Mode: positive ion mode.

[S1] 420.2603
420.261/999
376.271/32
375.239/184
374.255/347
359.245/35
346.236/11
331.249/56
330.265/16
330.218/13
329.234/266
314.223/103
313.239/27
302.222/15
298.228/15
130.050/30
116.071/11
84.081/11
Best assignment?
Neutral losses: CH3NO to 375.239, CH2O2 to 374.255. Formula candidates: C20H38NO8+, score 0.68. If C20H38NO8+: peaks explained: 376.271 C19H38NO6+, 375.239 C19H35O7+, 374.255 C19H36NO6+, 359.245 C19H35O6+, 331.249 C18H35O5+, 330.265 C18H36NO4+, 329.234 C18H33O5+, 313.239 C18H33O4+, 130.050 C5H8NO3+. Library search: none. tR 172 s.

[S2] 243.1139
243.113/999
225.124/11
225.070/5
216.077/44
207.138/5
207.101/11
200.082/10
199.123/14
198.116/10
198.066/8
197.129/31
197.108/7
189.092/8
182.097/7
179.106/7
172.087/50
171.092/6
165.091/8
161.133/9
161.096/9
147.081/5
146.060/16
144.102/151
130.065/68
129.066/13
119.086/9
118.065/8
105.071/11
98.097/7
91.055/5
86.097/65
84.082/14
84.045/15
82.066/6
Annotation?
Best ion formula, uncertain: C14H15N2O2+. The call may need more than this one scan. tR 173 s.

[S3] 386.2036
386.203/999 "C16H28N5O6+ (precursor)"
369.177/39 "C16H25N4O6+ loss of NH3"
368.195/30 "C16H26N5O5+ loss of H2O"
341.182/39 "C15H25N4O5+ loss of CH3NO"
340.196/63
323.172/177 "C15H23N4O4+ loss of CH5NO2"
277.166/15
273.119/31 "C10H17N4O5+"
271.140/176 "C11H19N4O4+"
229.130/254 "C9H17N4O3+"
227.115/35 "C9H15N4O3+"
225.135/134
212.103/81 "C9H14N3O3+"
211.119/41 "C9H15N4O2+"
210.088/24 "C9H12N3O3+"
194.093/15 "C9H12N3O2+"
184.108/45 "C8H14N3O2+"
168.113/14 "C8H14N3O+"
166.098/290 "C8H12N3O+"
164.082/14 "C8H10N3O+"
158.093/18 "C6H12N3O2+"
144.102/11
116.071/270 "C5H10NO2+"
114.067/332 "C4H8N3O+"
112.051/12
110.072/13
86.097/13
Best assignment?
Ion C16H28N5O6+, likely [M+H]+ of C16H27N5O6; structure open. Likely class: Carboxylic acids and derivatives. tR 174 s.

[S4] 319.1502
319.154/712 "C14H19N6O3+ (precursor)"
302.125/588 "C14H16N5O3+ loss of NH3"
284.114/61 "C14H14N5O2+ loss of H2O + NH3"
277.130/999 "C13H17N4O3+ loss of CH2N2"
273.181/81
261.131/41
259.119/216 "C13H15N4O2+ loss of CH4N2O"
233.140/75 "C12H17N4O+ loss of C2H2N2O2"
231.077/102 "C12H11N2O3+ loss of C2H8N4"
160.097/114 "C7H14NO3+"
114.092/154 "C6H12NO+"
86.097/31
What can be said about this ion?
Best ion formula, uncertain: C14H19N6O3+. This scan alone may not settle the call. tR 174 s.

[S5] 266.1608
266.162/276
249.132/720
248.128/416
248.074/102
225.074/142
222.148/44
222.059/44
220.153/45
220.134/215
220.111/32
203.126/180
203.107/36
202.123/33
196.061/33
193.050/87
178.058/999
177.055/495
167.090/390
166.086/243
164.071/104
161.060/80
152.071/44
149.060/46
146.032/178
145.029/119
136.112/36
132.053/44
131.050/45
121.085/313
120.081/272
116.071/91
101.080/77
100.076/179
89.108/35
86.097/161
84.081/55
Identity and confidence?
Neutral losses: C6H12O6 to 86.097. Small ions: 116.071 C5H10NO2+, 100.076 C5H10NO+, 86.097 C5H12N+, 84.081 C5H10N+. No confident formula. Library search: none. tR 174 s.

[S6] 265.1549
265.155/670 "C14H21N2O3+ (precursor)"
248.128/589 "C14H18NO3+ loss of NH3"
247.072/352
221.056/167
219.149/73 "C13H19N2O+ loss of CH2O2"
219.077/43
202.123/154 "C13H16NO+ loss of CH5NO2"
177.055/999 "C10H9O3+ loss of C4H12N2"
166.086/913 "C9H12NO2+ loss of C5H9NO"
149.060/38
145.029/211 "C9H5O2+"
131.049/71 "C9H7O+"
120.081/735 "C8H10N+"
116.071/56 "C5H10NO2+"
103.055/40 "C8H7+"
100.076/224 "C5H10NO+"
89.108/41 "C4H13N2+"
Identity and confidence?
[M+H]+ of C14H20N2O3; best candidate, uncertain: 2-(5-aminopentanoylamino)-3-phenylpropanoic acid, NCCCCC(=O)NC(Cc1ccccc1)C(=O)O. tR 175 s.
Candidates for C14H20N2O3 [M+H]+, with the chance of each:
  2-(5-aminopentanoylamino)-3-phenylpropanoic acid, NCCCCC(=O)NC(Cc1ccccc1)C(=O)O (0.54)
  other (0.46)

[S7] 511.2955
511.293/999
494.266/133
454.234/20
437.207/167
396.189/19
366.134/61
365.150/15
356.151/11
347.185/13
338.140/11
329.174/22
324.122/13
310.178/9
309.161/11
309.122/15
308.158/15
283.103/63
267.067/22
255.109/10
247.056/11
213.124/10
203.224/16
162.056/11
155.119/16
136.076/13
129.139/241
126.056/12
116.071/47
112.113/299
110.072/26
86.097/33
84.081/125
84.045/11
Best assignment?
Small ions: 129.139 C7H17N2+, 116.071 C5H10NO2+, 112.113 C7H14N+, 86.097 C5H12N+, 84.081 C5H10N+. No confident formula. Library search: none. tR 175 s.

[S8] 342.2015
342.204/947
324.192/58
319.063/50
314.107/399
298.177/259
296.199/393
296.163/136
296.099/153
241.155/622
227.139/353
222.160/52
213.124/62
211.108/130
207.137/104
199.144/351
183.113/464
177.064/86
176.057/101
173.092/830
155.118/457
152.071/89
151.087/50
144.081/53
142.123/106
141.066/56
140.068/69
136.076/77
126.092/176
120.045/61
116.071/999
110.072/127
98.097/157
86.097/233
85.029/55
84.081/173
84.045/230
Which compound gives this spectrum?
Formula candidates: C16H28N3O5+, score 0.71. The first would be C16H27N3O5 as [M+H]+. If C16H28N3O5+: main product ions: 324.192 C16H26N3O4+, 298.177 C14H24N3O4+, 296.199 C15H26N3O3+, 241.155 C12H21N2O3+, 227.139 C11H19N2O3+, 222.160 C12H20N3O+, 213.124 C10H17N2O3+, 211.108 C10H15N2O3+, 199.144 C10H19N2O2+, 183.113 C9H15N2O2+, 173.092 C7H13N2O3+, 155.118 C8H15N2O+, 152.071 C8H10NO2+, 151.087 C8H11N2O+, 144.081 C10H10N+, 142.123 C8H16NO+, 141.066 C6H9N2O2+, 136.076 C8H10NO+, 126.092 C7H12NO+, 120.045 C7H6NO+, 116.071 C5H10NO2+, 110.072 C5H8N3+, 98.097 C6H12N+, 86.097 C5H12N+, 85.029 C4H5O2+, 84.081 C5H10N+, 84.045 C4H6NO+. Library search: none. tR 175 s.

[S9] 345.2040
345.201/999 "C16H29N2O6+ (precursor)"
327.197/178
327.101/357
299.197/56 "C15H27N2O4+ loss of CH2O2"
282.206/61
281.092/83
212.038/62
202.053/119
186.112/504 "C9H16NO3+"
186.077/91 "C8H12NO4+"
185.093/56 "C8H13N2O3+"
184.043/124
168.102/186 "C9H14NO2+"
168.066/52 "C8H10NO3+"
156.048/71
147.113/50 "C6H15N2O2+"
140.071/105 "C7H10NO2+"
138.037/56
136.076/119 "C8H10NO+"
132.102/63 "C6H14NO2+"
130.087/280 "C6H12NO2+"
130.050/57 "C5H8NO3+"
129.103/56 "C6H13N2O+"
129.079/110
128.071/167 "C6H10NO2+"
120.081/59 "C8H10N+"
116.071/406 "C5H10NO2+"
114.056/71 "C5H8NO2+"
113.060/244 "C6H9O2+"
112.076/58 "C6H10NO+"
95.050/53 "C6H7O+"
86.097/326 "C5H12N+"
85.066/63 "C5H9O+"
84.081/489 "C5H10N+"
84.045/69 "C4H6NO+"
81.034/55 "C5H5O+"
What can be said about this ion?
Best ion formula, uncertain: C16H29N2O6+. tR 176 s.

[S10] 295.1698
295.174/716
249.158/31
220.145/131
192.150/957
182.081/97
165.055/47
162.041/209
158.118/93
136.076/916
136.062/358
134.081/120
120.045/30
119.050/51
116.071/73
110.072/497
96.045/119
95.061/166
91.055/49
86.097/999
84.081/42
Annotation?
Small ions: 136.062 C5H6N5+, 134.081 C5H12NO3+, 116.071 C5H10NO2+, 95.061 C5H7N2+, 86.097 C5H12N+. No confident formula. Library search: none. tR 179 s.

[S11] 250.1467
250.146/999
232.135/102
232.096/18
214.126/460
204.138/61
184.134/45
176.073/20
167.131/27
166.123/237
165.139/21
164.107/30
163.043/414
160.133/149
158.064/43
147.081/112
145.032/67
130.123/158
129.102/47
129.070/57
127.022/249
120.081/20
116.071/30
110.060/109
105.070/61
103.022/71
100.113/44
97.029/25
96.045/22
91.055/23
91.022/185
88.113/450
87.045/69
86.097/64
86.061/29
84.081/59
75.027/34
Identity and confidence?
Neutral losses: H2O to 232.135, 2 H2O to 214.126. Formula candidates: C11H24NO3S+, score 0.89. The first would be C11H23NO3S as [M+H]+. If C11H24NO3S+: assigned ions: 214.126 C11H20NOS+, 184.134 C10H18NO2+, 176.073 C7H14NO2S+, 166.123 C10H16NO+, 164.107 C10H14NO+, 163.043 C6H11O3S+, 160.133 C8H18NO2+, 130.123 C7H16NO+, 129.070 C10H9+, 127.022 C6H7OS+, 120.081 C8H10N+, 116.071 C5H10NO2+, 110.060 C6H8NO+, 105.070 C8H9+, 103.022 C4H7OS+, 100.113 C6H14N+, 97.029 C5H5O2+, 96.045 C5H6NO+, 91.055 C7H7+, 91.022 C3H7OS+, 88.113 C5H14N+, 87.045 C4H7O2+, 86.097 C5H12N+, 86.061 C4H8NO+, 84.081 C5H10N+, 75.027 C3H7S+. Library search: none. tR 179 s.

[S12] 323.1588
323.160/999 "C16H23N2O5+ (precursor)"
305.149/79 "C16H21N2O4+ loss of H2O"
287.139/24 "C16H19N2O3+ loss of 2 H2O"
277.155/348 "C15H21N2O3+ loss of CH2O2"
261.121/11
192.066/22 "C10H10NO3+"
178.087/38 "C10H12NO2+"
170.118/12
165.079/12
164.071/60 "C9H10NO2+"
162.055/150 "C9H8NO2+"
136.076/13
132.102/16 "C6H14NO2+"
132.081/11
130.087/61 "C6H12NO2+"
126.055/18 "C6H8NO2+"
120.081/14 "C8H10N+"
116.071/35 "C5H10NO2+"
110.072/14
108.045/36 "C6H6NO+"
102.055/11
86.097/67 "C5H12N+"
84.081/67 "C5H10N+"
Best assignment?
Ion C16H23N2O5+, likely [M+H]+ of C16H22N2O5; structure open. tR 180 s.

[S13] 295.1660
295.169/136
249.123/30
192.150/121
182.081/109 "C9H12NO3+"
165.055/50 "C9H9O3+"
136.076/116 "C8H10NO+"
136.062/43
110.072/60
86.097/999 "C5H12N+"
What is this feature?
Likely H-Leu-Tyr-OH, CC(C)CC(N)C(=O)NC(Cc1ccc(O)cc1)C(=O)O or a close isomer (C15H22N2O4, [M+H]+). tR 180 s.
Candidates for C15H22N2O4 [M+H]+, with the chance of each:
  H-Leu-Tyr-OH, CC(C)CC(N)C(=O)NC(Cc1ccc(O)cc1)C(=O)O (0.40)
  Ile-Tyr, CCC(C)C(N)C(=O)NC(Cc1ccc(O)cc1)C(=O)O (0.11)
  other (0.49)

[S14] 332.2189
201.124/282 "C9H17N2O3+"
173.129/999 "C8H17N2O2+"
129.103/53 "C6H13N2O+"
128.107/65 "C7H14NO+"
116.071/40
101.071/133 "C4H9N2O+"
86.097/71 "C5H12N+"
84.081/33
84.045/59 "C4H6NO+"
Which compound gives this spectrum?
Ion C15H30N3O5+, likely [M+H]+ of C15H29N3O5; structure open. tR 181 s.
Candidates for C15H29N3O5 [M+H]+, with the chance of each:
  Thr-Val-Leu, CC(C)CC(NC(=O)C(NC(=O)C(N)C(C)O)C(C)C)C(=O)O (0.21)
  Thr-Val-Ile, CCC(C)C(NC(=O)C(NC(=O)C(N)C(C)O)C(C)C)C(=O)O (0.09)
  other (0.70)

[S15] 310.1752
310.174/999 "C13H25N3NaO4+ (precursor)"
292.166/79
264.171/255
211.106/72 "C8H16N2NaO3+ loss of C5H9NO"
197.090/351 "C7H14N2NaO3+"
162.055/16 "C9H8NO2+"
154.084/63 "C6H13NNaO2+"
151.086/24 "C8H11N2O+"
140.068/13
133.076/23 "C8H9N2+"
116.071/54 "C5H10NO2+"
110.072/37 "C5H8N3+"
98.022/19 "C2H5NNaO2+"
86.097/22 "C5H12N+"
84.081/29 "C5H10N+"
What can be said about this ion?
Ion C13H25N3NaO4+, likely [M+Na]+ of C13H25N3O4; structure open. tR 181 s.

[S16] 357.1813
357.182/999 "C20H25N2O4+ (precursor)"
339.202/12
339.166/17
315.171/41 "C18H23N2O3+ loss of C2H2O"
313.191/28 "C19H25N2O2+ loss of CO2"
293.150/10 "C15H21N2O4+ loss of C5H4"
270.150/23 "C17H20NO2+ loss of C3H5NO2"
243.134/10 "C11H19N2O4+"
242.151/17
233.150/17
224.140/30 "C13H20O3+•"
214.156/42
197.129/45 "C10H17N2O2+"
196.145/49
186.092/186 "C12H12NO+"
180.066/16 "C9H10NO3+"
172.097/13 "C8H14NO3+"
169.134/10 "C9H17N2O+"
164.071/10 "C9H10NO2+"
156.077/11
132.102/15 "C6H14NO2+"
130.087/90 "C6H12NO2+"
129.103/17 "C6H13N2O+"
129.066/22 "C5H9N2O2+"
128.107/24 "C7H14NO+"
126.092/38 "C7H12NO+"
125.024/28 "C6H5O3+"
116.071/114 "C5H10NO2+"
110.072/21
101.071/10 "C4H9N2O+"
97.029/14 "C5H5O2+"
86.097/125 "C5H12N+"
85.066/13 "C5H9O+"
84.081/204 "C5H10N+"
84.045/23 "C4H6NO+"
81.034/11 "C5H5O+"
Which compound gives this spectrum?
Ion C20H25N2O4+, likely [M+H]+ of C20H24N2O4; structure open. tR 181 s.

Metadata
Sample origin: Mus musculus
MS platform: Q Exactive
Study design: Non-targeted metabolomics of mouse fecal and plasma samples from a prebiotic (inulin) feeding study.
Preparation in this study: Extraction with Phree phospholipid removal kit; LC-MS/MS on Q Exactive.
Extract: Phree phospholipid removal kit
Treatment: inulin prebiotic
Material: feces
Dataset: Plasma and Fecal Samples
Keywords: metabolomics, plasma
MassIVE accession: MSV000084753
